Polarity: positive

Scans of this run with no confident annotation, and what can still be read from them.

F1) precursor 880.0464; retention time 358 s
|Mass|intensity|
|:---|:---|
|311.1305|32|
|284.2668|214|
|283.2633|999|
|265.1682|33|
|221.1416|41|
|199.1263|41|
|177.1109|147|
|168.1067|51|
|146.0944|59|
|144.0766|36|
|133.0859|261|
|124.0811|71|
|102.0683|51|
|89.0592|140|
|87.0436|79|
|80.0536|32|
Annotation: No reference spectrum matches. No confident formula. Fragments with one fitting formula: 89.0592 C4H9O2+, 87.0436 C4H7O2+.

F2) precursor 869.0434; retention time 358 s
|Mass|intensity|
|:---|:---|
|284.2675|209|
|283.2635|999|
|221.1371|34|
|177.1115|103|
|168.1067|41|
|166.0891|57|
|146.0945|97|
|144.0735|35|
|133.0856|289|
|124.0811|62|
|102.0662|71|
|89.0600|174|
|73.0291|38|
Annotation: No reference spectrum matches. No confident formula. Fragments with one fitting formula: 102.0662 C3H8N3O+, 89.0600 C4H9O2+.

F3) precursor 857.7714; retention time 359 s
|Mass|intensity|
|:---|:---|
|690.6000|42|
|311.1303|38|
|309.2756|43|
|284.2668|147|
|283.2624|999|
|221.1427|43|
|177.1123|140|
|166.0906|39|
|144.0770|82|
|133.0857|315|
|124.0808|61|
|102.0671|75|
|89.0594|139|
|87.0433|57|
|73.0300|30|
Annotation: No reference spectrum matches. No confident formula. Fragments with one fitting formula: 89.0594 C4H9O2+, 87.0433 C4H7O2+.

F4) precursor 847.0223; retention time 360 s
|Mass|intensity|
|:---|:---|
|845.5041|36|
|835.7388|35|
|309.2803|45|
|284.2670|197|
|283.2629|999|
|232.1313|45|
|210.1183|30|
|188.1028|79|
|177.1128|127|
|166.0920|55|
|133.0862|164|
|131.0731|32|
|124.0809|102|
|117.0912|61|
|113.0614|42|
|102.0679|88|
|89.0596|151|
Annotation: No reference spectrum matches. No confident formula. Fragments with one fitting formula: 133.0862 C6H13O3+, 89.0596 C4H9O2+.

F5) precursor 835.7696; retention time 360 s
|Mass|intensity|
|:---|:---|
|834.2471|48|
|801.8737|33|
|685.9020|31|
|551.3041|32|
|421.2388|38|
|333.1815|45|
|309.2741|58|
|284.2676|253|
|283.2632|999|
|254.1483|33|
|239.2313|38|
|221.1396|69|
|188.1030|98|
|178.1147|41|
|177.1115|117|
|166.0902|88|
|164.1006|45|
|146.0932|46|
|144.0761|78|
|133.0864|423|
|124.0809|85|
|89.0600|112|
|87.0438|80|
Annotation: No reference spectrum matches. No confident formula. Fragments with one fitting formula: 144.0761 C5H10N3O2+, 133.0864 C6H13O3+, 89.0600 C4H9O2+, 87.0438 C4H7O2+.

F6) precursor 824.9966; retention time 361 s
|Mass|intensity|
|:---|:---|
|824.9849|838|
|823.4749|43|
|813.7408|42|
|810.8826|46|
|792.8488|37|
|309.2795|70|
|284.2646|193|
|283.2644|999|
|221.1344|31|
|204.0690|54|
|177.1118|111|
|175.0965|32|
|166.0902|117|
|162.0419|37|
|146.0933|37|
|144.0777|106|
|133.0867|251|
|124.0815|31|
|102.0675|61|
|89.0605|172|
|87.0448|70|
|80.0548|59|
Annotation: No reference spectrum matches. No confident formula. Fragments with one fitting formula: 133.0867 C6H13O3+, 89.0605 C4H9O2+, 87.0448 C4H7O2+.

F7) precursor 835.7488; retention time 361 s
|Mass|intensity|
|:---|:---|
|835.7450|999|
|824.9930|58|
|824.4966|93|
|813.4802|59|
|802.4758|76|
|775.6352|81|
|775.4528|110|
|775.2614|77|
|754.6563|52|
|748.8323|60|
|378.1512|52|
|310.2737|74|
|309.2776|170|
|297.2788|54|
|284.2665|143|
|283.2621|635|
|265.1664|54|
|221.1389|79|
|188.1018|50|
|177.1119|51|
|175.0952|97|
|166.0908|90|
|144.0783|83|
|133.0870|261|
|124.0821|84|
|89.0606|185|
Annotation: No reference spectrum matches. No confident formula. Fragments with one fitting formula: 133.0870 C6H13O3+, 89.0606 C4H9O2+.

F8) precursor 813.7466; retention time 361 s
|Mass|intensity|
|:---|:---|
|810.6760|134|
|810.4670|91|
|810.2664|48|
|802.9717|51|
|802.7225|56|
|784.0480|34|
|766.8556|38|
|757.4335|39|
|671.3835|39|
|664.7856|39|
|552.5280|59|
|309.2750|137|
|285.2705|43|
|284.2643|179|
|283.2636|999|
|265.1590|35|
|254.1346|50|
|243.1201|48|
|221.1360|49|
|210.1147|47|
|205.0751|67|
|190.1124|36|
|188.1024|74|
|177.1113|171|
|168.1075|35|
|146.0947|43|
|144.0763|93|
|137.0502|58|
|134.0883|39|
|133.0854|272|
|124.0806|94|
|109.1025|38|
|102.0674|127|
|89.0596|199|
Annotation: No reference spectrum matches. No confident formula. Fragments with one fitting formula: 144.0763 C5H10N3O2+, 89.0596 C4H9O2+.

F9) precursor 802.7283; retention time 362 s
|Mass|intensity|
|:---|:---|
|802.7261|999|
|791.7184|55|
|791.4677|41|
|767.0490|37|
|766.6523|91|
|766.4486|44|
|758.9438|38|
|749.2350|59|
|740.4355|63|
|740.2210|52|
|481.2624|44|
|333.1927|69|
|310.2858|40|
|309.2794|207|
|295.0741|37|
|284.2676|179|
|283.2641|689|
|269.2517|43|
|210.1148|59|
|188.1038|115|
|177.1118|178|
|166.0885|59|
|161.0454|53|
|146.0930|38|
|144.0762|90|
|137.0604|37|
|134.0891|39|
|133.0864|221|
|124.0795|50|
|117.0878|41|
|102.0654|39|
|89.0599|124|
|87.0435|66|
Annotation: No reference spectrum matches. No confident formula. Fragments with one fitting formula: 144.0762 C5H10N3O2+, 133.0864 C6H13O3+, 102.0654 C3H8N3O+, 89.0599 C4H9O2+, 87.0435 C4H7O2+.

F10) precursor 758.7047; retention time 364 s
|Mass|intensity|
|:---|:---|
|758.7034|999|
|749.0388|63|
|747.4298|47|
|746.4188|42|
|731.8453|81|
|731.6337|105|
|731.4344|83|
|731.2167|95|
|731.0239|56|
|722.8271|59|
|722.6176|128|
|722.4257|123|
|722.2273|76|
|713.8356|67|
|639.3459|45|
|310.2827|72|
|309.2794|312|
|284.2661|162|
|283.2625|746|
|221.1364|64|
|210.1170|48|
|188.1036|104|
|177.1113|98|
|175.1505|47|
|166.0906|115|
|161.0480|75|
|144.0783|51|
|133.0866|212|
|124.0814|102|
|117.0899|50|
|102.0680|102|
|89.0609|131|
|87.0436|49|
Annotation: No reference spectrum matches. No confident formula. Fragments with one fitting formula: 133.0866 C6H13O3+, 87.0436 C4H7O2+.

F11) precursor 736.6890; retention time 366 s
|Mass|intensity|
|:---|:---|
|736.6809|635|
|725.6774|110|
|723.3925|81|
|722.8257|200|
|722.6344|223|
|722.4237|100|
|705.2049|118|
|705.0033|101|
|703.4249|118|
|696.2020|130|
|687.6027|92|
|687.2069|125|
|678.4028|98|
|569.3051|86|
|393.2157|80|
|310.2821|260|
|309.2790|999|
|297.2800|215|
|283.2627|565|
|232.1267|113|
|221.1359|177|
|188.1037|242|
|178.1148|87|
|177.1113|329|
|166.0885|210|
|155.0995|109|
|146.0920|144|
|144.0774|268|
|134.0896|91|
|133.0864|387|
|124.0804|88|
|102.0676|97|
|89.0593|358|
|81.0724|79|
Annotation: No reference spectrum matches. No confident formula. Fragments with one fitting formula: 146.0920 C5H12N3O2+, 133.0864 C6H13O3+, 89.0593 C4H9O2+.

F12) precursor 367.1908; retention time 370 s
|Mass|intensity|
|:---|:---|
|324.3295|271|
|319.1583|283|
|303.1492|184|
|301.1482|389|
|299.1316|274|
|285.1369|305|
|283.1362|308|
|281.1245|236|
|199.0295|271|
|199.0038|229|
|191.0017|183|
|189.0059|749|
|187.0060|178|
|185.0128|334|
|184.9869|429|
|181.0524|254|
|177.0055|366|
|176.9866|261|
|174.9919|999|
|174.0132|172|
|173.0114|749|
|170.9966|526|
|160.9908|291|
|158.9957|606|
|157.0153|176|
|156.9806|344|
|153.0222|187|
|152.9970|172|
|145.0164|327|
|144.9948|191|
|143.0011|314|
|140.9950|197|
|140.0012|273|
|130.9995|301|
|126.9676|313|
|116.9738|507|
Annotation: Likely metal adduct ion.

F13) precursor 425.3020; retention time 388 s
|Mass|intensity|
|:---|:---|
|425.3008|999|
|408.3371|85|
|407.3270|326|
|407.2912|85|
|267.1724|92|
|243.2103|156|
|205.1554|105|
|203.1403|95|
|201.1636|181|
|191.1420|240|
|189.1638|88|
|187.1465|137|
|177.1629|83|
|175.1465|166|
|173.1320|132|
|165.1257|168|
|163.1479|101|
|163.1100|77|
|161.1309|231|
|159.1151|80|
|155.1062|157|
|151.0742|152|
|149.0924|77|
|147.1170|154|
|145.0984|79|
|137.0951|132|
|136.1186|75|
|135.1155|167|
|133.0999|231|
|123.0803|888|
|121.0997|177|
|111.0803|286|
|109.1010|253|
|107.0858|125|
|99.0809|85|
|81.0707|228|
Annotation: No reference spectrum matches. No confident formula. Fragments with one fitting formula: 173.1320 C13H17+, 163.1479 C12H19+, 149.0924 C5H13N2O3+, 147.1170 C11H15+, 109.1010 C8H13+, 107.0858 C8H11+, 99.0809 C6H11O+, 81.0707 C6H9+.

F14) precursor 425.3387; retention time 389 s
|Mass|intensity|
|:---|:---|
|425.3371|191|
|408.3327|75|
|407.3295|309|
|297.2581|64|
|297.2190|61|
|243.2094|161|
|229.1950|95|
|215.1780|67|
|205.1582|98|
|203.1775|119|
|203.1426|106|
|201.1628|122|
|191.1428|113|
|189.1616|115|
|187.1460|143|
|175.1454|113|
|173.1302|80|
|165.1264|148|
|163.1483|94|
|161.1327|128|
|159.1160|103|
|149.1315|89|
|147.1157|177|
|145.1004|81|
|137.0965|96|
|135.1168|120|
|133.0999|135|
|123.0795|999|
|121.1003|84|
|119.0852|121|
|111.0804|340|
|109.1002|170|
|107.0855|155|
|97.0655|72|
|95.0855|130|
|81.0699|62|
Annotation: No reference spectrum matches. No confident formula. Mass differences fit H2O to 407.3295. Fragments with one fitting formula: 163.1483 C12H19+, 161.1327 C12H17+, 137.0965 C9H13O+, 135.1168 C10H15+, 119.0852 C9H11+, 107.0855 C8H11+, 97.0655 C6H9O+, 95.0855 C7H11+, 81.0699 C6H9+.

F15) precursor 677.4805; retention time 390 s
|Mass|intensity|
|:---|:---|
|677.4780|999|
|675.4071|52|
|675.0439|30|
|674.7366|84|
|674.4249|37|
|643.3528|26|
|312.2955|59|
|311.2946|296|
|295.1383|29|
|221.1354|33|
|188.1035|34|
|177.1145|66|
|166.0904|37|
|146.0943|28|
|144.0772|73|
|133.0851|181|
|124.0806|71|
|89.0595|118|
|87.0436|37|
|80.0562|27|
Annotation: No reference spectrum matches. No confident formula. Fragments with one fitting formula: 89.0595 C4H9O2+, 87.0436 C4H7O2+.
